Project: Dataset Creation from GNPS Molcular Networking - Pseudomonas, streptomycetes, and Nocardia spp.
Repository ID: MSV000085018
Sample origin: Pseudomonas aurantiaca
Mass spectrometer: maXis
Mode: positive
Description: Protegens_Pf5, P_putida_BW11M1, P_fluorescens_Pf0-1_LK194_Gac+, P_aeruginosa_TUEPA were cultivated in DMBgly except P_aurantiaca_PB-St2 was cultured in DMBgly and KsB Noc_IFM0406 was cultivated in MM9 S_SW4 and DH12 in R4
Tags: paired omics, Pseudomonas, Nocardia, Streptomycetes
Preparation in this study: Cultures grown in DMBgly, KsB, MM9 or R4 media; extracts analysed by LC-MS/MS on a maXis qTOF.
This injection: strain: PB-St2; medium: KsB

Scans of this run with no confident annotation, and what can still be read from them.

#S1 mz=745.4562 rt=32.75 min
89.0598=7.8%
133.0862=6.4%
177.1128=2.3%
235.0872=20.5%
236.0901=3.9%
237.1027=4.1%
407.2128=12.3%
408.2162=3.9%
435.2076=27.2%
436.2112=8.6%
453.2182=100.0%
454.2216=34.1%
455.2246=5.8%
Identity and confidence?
Small ions: 133.0862 C6H13O3+, 89.0598 C4H9O2+.

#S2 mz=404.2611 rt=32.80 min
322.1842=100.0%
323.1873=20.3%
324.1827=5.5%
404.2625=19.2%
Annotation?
Ranked ion formulas (unconfirmed): C24H38NO2S+ (55% of fragment height).

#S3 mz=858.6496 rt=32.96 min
83.0857=14.7% C6H11+
87.0442=12.1% C4H7O2+
89.0598=92.7% C4H9O2+
97.1012=23.6% C7H13+
109.1013=7.6% C8H13+
111.1171=14.9% C8H15+
117.0913=21.1% C6H13O2+
125.1326=7.9% C9H17+
131.0707=8.7% C6H11O3+
133.0861=100.0% C6H13O3+
134.0893=7.1%
161.1178=6.9% C8H17O3+
177.1124=47.6% C8H17O4+
221.1389=15.6% C10H21O5+
265.1650=7.7% C12H25O6+
339.3264=11.9% C22H43O2+
383.3531=7.6% C24H47O3+
858.6519=9.0% C44H92NO14+ (precursor)
Best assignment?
Likely formula C44H88O14 ([M+NH4]+, ion C44H92NO14+).
Possible structures for C44H88O14 [M+NH4]+ (probability): 0.14 CCCCCCCCC=CCCCCCCCCOCCOCCOCCOCCOCCOCCOCCOCCOCCOCCOCCOCCOCCO (in silico) | 0.86 none of these

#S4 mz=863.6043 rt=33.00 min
89.0598=0.8% C4H9O2+
115.0754=0.6% C6H11O2+
117.0911=0.9% C6H13O2+
133.0862=0.6% C6H13O3+
863.6077=100.0% C44H88NaO14+ (precursor)
Which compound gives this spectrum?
Likely formula C44H88O14 ([M+Na]+, ion C44H88NaO14+). This ion alone may not settle the call.

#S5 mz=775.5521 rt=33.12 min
89.0598=0.6% C4H9O2+
133.0863=0.5% C6H13O3+
775.5552=100.0% C40H80NaO12+ (precursor)
Which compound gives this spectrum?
Likely formula C40H80O12 ([M+Na]+, ion C40H80NaO12+). This ion alone may not settle the call.

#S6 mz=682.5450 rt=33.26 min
69.0698=8.4% C5H9+
71.0855=6.4% C5H11+
81.0699=6.7% C6H9+
83.0856=17.9% C6H11+
87.0441=6.5% C4H7O2+
89.0598=100.0%
90.0632=5.5%
95.0856=9.6% C7H11+
97.1013=26.6% C7H13+
109.1012=8.0% C8H13+
111.1170=17.7% C8H15+
117.0912=9.5% C6H13O2+
123.1170=5.2% C9H15+
125.1328=7.7% C9H17+
133.0862=88.3%
134.0896=6.0%
177.1125=28.8%
221.1388=6.8%
What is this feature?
[M+NH4]+ of C36H72O10; a weak lead is CCCCCCCCC=CCCCCCCCCOCCOCCOCCOCCOCCOCCOCCOCCOCCO or something close to it. Class: Organooxygen compounds.
Possible structures for C36H72O10 [M+NH4]+ (probability): 0.59 CCCCCCCCC=CCCCCCCCCOCCOCCOCCOCCOCCOCCOCCOCCOCCO | 0.41 none of these

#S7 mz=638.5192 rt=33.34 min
69.0698=9.3% C5H9+
71.0855=6.1% C5H11+
81.0700=6.1% C6H9+
83.0856=17.2% C6H11+
87.0445=5.9% C4H7O2+
89.0598=100.0%
90.0629=4.8%
95.0856=7.9% C7H11+
97.1013=23.9% C7H13+
109.1013=7.9% C8H13+
111.1170=16.8% C8H15+
117.0914=6.3% C6H13O2+
123.1173=4.9% C9H15+
125.1328=6.3% C9H17+
133.0862=79.2%
134.0895=5.5%
177.1123=23.6%
221.1388=4.8%
What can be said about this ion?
[M+NH4]+ of C34H68O9; a weak lead is CCCCCCCCC=CCCCCCCCCOCCOCCOCCOCCOCCOCCOCCOCCO or something close to it. Class: Organooxygen compounds.
Possible structures for C34H68O9 [M+NH4]+ (probability): 0.53 CCCCCCCCC=CCCCCCCCCOCCOCCOCCOCCOCCOCCOCCOCCO | 0.06 CCCCCCCCC=CCCCCCCCCC(O)COCCOCCOCCOCCOCCOCCOCCO | 0.41 none of these

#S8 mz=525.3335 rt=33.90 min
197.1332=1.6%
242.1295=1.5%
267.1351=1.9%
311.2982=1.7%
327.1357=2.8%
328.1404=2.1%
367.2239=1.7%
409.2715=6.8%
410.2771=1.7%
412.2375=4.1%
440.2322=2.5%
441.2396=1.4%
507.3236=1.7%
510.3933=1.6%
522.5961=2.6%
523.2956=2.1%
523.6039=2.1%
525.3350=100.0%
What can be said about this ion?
Losses from the precursor: H2O to 507.3236. Ranked ion formulas (unconfirmed): C31H45N2O5+ (62% of fragment height).

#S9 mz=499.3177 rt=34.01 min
101.0697=2.3%
193.1015=2.2% C15H13+
240.9923=2.3%
242.9897=1.6%
270.1603=16.2% C16H20N3O+
271.1631=4.6%
287.1032=2.8%
302.1290=2.6% C19H16N3O+
382.2213=2.0%
385.1807=1.6%
385.2153=1.3% C23H25N6+
387.1897=1.3%
414.2154=1.4%
415.2279=1.3%
431.2757=2.3%
497.3764=2.2%
497.4872=1.2%
499.3191=100.0% C30H39N6O+ (precursor)
Identity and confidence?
Tentative composition C30H39N6O+.

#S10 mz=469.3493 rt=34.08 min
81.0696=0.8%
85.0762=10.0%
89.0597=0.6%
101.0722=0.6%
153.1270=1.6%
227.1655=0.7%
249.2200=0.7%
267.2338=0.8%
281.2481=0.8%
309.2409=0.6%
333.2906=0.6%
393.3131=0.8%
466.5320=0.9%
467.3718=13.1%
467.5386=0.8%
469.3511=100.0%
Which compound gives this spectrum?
Small ions: 85.0762 C4H9N2+, 81.0696 C6H9+.

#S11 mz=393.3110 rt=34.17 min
69.0696=8.1% C5H9+
83.0854=7.1% C6H11+
85.0761=100.0% C4H9N2+
85.1025=3.9%
86.0807=5.3%
98.0961=13.6% C6H12N+
113.0953=7.2%
149.0236=23.3% C8H5O3+
153.1281=8.9% C10H17O+
221.2274=4.9% C16H29+
245.2254=3.9%
263.2127=7.7% C16H27N2O+
263.2379=5.1% C18H31O+
266.2495=4.1% C17H32NO+
267.2309=5.7%
281.2476=11.8% C18H33O2+
309.2426=3.6%
333.2908=6.3% C21H37N2O+ (C2H4O2 lost)
Best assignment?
Tentative composition C23H41N2O3+.

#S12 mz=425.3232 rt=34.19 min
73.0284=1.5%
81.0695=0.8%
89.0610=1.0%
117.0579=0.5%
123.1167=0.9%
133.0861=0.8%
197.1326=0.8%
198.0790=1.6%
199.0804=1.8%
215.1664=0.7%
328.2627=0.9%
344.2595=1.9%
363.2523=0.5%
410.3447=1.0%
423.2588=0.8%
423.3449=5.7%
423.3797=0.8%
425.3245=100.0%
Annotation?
Small ions: 133.0861 C6H13O3+, 123.1167 C9H15+, 81.0695 C6H9+, 73.0284 C3H5O2+.

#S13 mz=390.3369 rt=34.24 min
70.0659=6.4% C4H8N+
84.0808=30.6% C5H10N+
85.0760=15.1%
96.0807=5.1% C6H10N+
98.0963=100.0% C6H12N+
99.1005=7.2%
149.0235=38.1%
150.0272=4.8%
153.1278=5.0% C10H17O+
222.2230=14.9% C15H28N+
223.2253=5.8%
234.0790=6.6%
267.2309=5.5%
296.3309=5.1%
306.1169=4.3%
388.3233=5.9%
388.3951=5.7%
390.3380=41.3% C25H44NO2+ (precursor)
What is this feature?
Tentative composition C25H44NO2+.

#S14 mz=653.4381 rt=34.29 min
81.0307=2.2%
87.0445=2.4%
101.0706=4.9%
117.0910=3.7%
318.2181=3.4%
523.3393=6.2% C31H48NaO5+
524.3439=2.9%
541.3502=5.7% C31H50NaO6+
593.4561=3.8%
621.4139=100.0% C37H58NaO6+ (CH4O lost)
622.4173=41.7%
623.4202=10.9%
624.4283=2.1%
651.4254=2.1%
651.4604=2.1%
653.4407=22.8% C38H62NaO7+ (precursor)
What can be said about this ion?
Likely formula C38H62O7 ([M+Na]+, ion C38H62NaO7+).

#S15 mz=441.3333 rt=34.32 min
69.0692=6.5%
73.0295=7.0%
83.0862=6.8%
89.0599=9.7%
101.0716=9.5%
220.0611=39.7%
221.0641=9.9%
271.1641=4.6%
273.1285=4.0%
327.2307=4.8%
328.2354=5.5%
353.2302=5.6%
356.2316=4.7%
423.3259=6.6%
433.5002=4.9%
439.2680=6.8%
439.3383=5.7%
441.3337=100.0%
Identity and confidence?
Small ions: 101.0716 C4H9N2O+, 89.0599 C4H9O2+, 83.0862 C6H11+. Often a marker: 89.0599 (polyethylene glycol unit); isomers are possible.

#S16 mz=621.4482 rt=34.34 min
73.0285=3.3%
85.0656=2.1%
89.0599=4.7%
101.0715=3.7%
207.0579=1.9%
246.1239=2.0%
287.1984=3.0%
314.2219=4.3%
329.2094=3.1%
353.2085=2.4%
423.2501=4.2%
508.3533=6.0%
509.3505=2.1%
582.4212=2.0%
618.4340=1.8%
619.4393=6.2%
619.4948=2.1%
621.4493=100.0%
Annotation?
Small ions: 101.0715 C4H9N2O+, 89.0599 C4H9O2+, 85.0656 C5H9O+, 73.0285 C3H5O2+. Often a marker: 89.0599 (polyethylene glycol unit); isomers are possible.

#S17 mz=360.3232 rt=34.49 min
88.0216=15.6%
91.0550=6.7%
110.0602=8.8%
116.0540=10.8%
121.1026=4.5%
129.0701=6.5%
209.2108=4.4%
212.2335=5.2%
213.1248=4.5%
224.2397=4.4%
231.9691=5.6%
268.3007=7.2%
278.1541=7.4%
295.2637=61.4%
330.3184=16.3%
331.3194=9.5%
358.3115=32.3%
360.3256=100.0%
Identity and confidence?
Ion formula C22H43NNaO+; adduct and structure open. This ion alone may not settle the call.

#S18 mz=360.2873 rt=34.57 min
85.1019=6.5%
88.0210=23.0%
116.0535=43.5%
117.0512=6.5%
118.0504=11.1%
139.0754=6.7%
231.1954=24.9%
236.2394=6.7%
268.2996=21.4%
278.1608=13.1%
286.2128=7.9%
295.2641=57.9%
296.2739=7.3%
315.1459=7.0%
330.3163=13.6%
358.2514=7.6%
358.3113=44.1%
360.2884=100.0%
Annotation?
Small ions: 118.0504 C4H8NO3+, 85.1019 C6H13+.

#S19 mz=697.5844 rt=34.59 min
231.1968=2.2%
360.2883=100.0% C21H39NNaO2+
360.3245=10.5% C22H43NNaO+
361.2920=22.7%
362.2941=2.6%
Which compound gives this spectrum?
Tentative composition C42H78N2NaO4+.

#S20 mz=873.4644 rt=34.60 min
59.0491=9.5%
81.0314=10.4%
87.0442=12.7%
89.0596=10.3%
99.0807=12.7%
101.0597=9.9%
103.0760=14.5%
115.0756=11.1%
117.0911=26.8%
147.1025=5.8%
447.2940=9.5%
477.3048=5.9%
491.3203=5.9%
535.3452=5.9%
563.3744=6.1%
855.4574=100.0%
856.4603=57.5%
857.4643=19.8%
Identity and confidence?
Losses from the precursor: H2O to 855.4574. Small ions: 147.1025 C7H15O3+, 117.0911 C6H13O2+, 115.0756 C6H11O2+, 103.0760 C5H11O2+, 101.0597 C5H9O2+, 99.0807 C6H11O+, 89.0596 C4H9O2+, 87.0442 C4H7O2+, 59.0491 C3H7O+.

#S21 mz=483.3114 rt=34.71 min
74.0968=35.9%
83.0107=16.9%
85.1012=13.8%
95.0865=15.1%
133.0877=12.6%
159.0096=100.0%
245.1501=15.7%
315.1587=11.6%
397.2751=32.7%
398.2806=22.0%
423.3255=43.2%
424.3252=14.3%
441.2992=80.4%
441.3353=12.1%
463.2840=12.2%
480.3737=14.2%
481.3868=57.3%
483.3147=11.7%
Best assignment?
Small ions: 85.1012 C6H13+, 74.0968 C4H12N+.

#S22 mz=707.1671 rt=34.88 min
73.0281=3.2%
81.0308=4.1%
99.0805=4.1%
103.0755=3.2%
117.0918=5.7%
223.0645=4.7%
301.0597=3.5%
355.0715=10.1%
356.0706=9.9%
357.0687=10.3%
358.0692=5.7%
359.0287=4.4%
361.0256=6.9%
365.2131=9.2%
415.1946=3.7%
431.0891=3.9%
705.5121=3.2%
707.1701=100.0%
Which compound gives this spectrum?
Small ions: 117.0918 C6H13O2+, 103.0755 C5H11O2+, 99.0805 C6H11O+, 73.0281 C3H5O2+.

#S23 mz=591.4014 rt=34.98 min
88.0752=4.5%
101.0711=3.7%
269.2477=2.3%
299.1733=2.3%
457.3773=4.7%
475.2827=2.7%
527.3429=2.3%
528.3848=2.0%
559.3774=100.0% C35H52NaO4+ (CH4O lost)
560.3806=43.8%
561.3806=5.9%
562.3928=2.8%
589.3905=2.4%
589.4329=3.4%
589.5261=2.3%
591.4033=31.4% C36H56NaO5+ (precursor)
Identity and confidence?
Tentative composition C36H56NaO5+.

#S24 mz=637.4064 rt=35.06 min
81.0307=4.3% C3H6NaO+
89.0598=6.4%
101.0715=6.1%
311.2952=4.8% C20H39O2+
329.2067=7.5%
433.2745=4.3%
437.3409=14.9%
440.2131=4.4%
524.3123=93.4% C30H45NaO6+•
525.3147=31.1%
526.3172=6.2%
552.3451=8.0%
593.4183=14.2% C36H58NaO5+ (CO2 lost)
594.4235=7.2%
611.3939=5.6%
635.3997=5.1%
635.4328=4.6%
637.4097=100.0% C37H58NaO7+ (precursor)
What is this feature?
Tentative composition C37H58NaO7+.

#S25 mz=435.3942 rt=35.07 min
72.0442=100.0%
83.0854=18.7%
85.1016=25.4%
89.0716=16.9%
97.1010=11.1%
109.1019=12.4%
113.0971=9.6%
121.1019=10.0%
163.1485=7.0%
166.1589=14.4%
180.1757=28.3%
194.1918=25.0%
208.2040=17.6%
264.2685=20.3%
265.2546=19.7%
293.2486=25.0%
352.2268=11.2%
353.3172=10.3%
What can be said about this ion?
Ranked ion formulas (unconfirmed): C27H51N2O2+ (70% of fragment height). Top candidate: [M+H]+ of C27H50N2O2. If C27H51N2O2+: assigned ions: 353.3172 C21H41N2O2+, 293.2486 C19H33O2+, 264.2685 C18H34N+, 180.1757 C12H22N+, 166.1589 C11H20N+, 163.1485 C12H19+, 121.1019 C9H13+, 113.0971 C7H13O+, 109.1019 C8H13+, 97.1010 C7H13+, 89.0716 C3H9N2O+, 85.1016 C6H13+, 83.0854 C6H11+, 72.0442 C3H6NO+.
